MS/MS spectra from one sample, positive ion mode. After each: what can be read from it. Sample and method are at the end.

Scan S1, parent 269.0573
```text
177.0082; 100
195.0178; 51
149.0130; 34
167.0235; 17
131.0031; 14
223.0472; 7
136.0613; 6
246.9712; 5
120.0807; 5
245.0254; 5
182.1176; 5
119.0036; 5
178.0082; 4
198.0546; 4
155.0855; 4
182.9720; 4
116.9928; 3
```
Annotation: Likely metal adduct ion. Elutes at 0.8 min.

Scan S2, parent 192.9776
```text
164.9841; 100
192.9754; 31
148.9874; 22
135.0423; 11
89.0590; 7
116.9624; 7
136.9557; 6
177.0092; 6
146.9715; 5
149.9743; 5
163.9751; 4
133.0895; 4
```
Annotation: Likely iron adduct ion: FeC4H9O5+. Elutes at 1.2 min.

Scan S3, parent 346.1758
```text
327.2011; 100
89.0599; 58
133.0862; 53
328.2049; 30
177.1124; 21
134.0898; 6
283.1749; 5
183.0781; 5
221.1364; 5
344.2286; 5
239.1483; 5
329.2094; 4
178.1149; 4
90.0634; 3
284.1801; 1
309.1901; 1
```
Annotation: Tentative composition C18H24N3O4+. This scan alone may not settle the call. Elutes at 2.4 min.

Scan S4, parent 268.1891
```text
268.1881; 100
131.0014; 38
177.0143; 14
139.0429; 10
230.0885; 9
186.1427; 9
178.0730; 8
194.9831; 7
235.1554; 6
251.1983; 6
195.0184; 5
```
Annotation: Tentative composition C13H27NNaO3+. Another ion of the same compound would help confirm this. Elutes at 4.5 min.

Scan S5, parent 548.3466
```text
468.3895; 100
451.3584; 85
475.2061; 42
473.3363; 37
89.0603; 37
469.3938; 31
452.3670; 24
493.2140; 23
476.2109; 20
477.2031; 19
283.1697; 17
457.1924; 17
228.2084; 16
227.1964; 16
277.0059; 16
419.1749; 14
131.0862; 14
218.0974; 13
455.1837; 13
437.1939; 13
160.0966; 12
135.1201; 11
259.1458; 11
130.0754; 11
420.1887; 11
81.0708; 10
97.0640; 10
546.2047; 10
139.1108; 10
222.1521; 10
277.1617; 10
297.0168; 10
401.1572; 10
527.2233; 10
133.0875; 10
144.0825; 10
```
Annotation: Precursor loses SO3 to 468.3895. Fragments with one fitting formula: 131.0862 C10H11+, 89.0603 C4H9O2+. Commonly read as 89.0603 (polyethylene glycol unit), though other structures fit. Elutes at 5.5 min.

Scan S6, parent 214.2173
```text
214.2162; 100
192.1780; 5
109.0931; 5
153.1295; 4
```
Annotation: Tentative composition C13H28NO+. This scan alone may not settle the call. Elutes at 5.8 min.

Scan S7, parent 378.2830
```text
227.2014; 100 C14H27O2+
228.2060; 25
177.1189; 18
361.2954; 13
255.2377; 11
160.1180; 10
151.9857; 8
376.3254; 8
301.0716; 7
127.1096; 7
261.2543; 6
149.1340; 6
333.0700; 5
```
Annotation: Ion C19H40NO6+, likely [M+NH4]+ of C19H36O6; structure open. This scan alone may not settle the call. Elutes at 7.0 min.
Chance of each structure for C19H36O6 [M+NH4]+: 3-[2-(2-dodecanoyloxyethoxy)ethoxy]propanoic acid, CCCCCCCCCCCC(=O)OCCOCCOCCC(=O)O (27%) | 2-[2-(2-methoxy-2-oxoethoxy)ethoxy]ethyl dodecanoate, CCCCCCCCCCCC(=O)OCCOCCOCC(=O)OC (11%) | other (62%)

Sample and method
Sample origin: Homo sapiens
Mass spectrometer: maXis
Study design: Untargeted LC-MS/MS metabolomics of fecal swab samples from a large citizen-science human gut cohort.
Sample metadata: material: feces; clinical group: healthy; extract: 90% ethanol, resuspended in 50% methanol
Project: AmericanGut3K dataset
